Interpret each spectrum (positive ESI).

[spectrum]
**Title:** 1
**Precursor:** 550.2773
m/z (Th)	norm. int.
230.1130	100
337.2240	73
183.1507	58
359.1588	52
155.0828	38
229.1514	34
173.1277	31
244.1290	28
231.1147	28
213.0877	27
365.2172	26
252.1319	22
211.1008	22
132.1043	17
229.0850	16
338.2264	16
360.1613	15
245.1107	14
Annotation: Low-mass fragments fit 173.1277 C8H17N2O2+. Formula: undetermined. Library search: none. Observed at 6.7 min.

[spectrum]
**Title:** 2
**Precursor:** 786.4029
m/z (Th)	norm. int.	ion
344.1809	100
227.1021	40
345.1828	21
296.1615	21	C15H18N7+
588.3007	17	C29H42N5O8+ loss of C9H14N2O3
217.1325	16	C13H17N2O+
245.1237	16	C9H17N4O4+
199.1061	15	C9H15N2O3+
229.1155	11	C8H15N5O3+•
247.1281	9
589.3069	7
229.1529	6	C11H21N2O3+
215.1379	6	C10H19N2O3+
491.2495	5
230.1179	5
244.1285	5
272.1586	5	C12H22N3O4+
326.1729	4	C20H24NO3+
Annotation: C38H56N7O11+; most likely C38H55N7O11 as [M+H]+. No structure assigned. Confidence 0.80. Observed at 6.0 min.

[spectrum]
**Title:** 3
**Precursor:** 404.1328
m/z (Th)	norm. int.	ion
136.0607	100
213.0144	13	C5H10O7P+ loss of C9H13N5
137.0627	12
164.9947	6
98.9832	4
136.9993	3
130.0477	3
188.0677	3
120.0804	2
114.0931	2
213.1201	2
212.1053	2
159.0933	2
110.0677	2
195.0097	2
115.0378	2
140.1057	2
169.1324	1
Annotation: [M+H]+ of C14H22N5O7P; a weak lead is B-Factor, CCCCOP(=O)(O)OC1C(CO)OC(n2cnc3c(N)ncnc32)C1O or something close to it. Likely class: Purine nucleotides. Confidence 0.51. Observed at 5.7 min.
Ranked candidates for C14H22N5O7P [M+H]+: B-Factor, CCCCOP(=O)(O)OC1C(CO)OC(n2cnc3c(N)ncnc32)C1O 25%; none of these 75%

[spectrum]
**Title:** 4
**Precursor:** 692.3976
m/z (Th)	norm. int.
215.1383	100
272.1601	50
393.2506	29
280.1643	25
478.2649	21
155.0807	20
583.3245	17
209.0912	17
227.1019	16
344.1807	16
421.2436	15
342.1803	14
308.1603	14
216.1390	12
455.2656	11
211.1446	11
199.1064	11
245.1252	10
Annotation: Low-mass fragments fit 155.0807 C7H11N2O2+. Formula: undetermined. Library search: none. Observed at 5.5 min.

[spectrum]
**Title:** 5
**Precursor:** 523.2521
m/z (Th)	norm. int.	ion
410.1686	100
523.2524	70	precursor
411.1725	35
267.1075	18	C11H15N4O4+
313.1135	16
203.0986	13	C6H16N2NaO4+
409.1819	12	C20H26N4NaO4+ loss of C6H10O2
281.1117	11	C13H17N2O5+
197.1288	9
284.1284	9
230.1145	8	C12H17NNaO2+
245.1091	8	C8H18N2NaO5+
120.0796	7	C8H10N+
146.0674	7	C6H9N3Na+
181.0942	7	C7H14N2NaO2+
325.1186	7
261.1621	7	C20H21+
210.1217	7
Annotation: Ion formula probably C26H36N4NaO6+. This ion alone may not settle the call. Confidence 0.65. Observed at 6.2 min.

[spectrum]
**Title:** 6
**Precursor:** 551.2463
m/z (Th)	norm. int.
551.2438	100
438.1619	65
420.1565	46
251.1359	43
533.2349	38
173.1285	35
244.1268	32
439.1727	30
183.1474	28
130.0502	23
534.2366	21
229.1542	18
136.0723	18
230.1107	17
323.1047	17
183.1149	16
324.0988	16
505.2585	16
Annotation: Neutral losses: H2O to 533.2349. Formula: undetermined. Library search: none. Observed at 6.5 min.

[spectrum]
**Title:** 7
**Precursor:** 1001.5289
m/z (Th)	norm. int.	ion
1001.5290	100	precursor
581.3650	99
730.3771	69
787.3969	52
421.1710	46
617.2911	40
582.3678	32
292.1287	30
731.3792	30
215.1383	25	C10H19N2O3+
788.4004	24
310.2115	22	C16H28N3O3+
710.4081	18
197.1280	17	C10H17N2O2+
385.2446	15	C19H29N8O+
618.2959	14
367.2339	14
702.3807	13
Annotation: C47H73N10O14+; most likely C47H72N10O14 as [M+H]+. No structure assigned. Confidence 0.85. Observed at 4.6 min.
Ranked candidates for C47H72N10O14 [M+H]+: CC(C)CC(NC(=O)C(NC(=O)C1CCCN1C(=O)C(CCC(=O)O)NC(=O)C(CCC(N)=O)NC(=O)C(N)Cc1ccc(O)cc1)C(C)C)C(=O)NCC(=O)N1CCCC1C(=O)NC(C(=O)O)C(C)C 43%; none of these 57%

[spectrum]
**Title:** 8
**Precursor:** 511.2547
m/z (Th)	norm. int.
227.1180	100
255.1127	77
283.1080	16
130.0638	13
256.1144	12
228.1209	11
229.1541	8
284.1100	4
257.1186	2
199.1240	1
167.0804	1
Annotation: C27H35N4O6+; most likely C27H34N4O6 as [M+H]+. No structure assigned. Observed at 6.5 min.

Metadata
Source: Cutibacterium acnes
Acquired on: maXis
Study design: Cutibacterium acnes and Staphylococcus aureus skin bacteria were grown alone and together in BHI medium under anaerobic conditions for several days. Culture supernatants were profiled by LC-MS/MS to find metabolites changed by coculture, alongside medium and analysis blanks.
Extract: methanol-water (4:1)
Treatment: monoculture
Time: day 7
Medium: BHI broth, anaerobic
Material: culture supernatant
Strain: KPA171202
Study: C.acnes and S.aureus BHI coculture
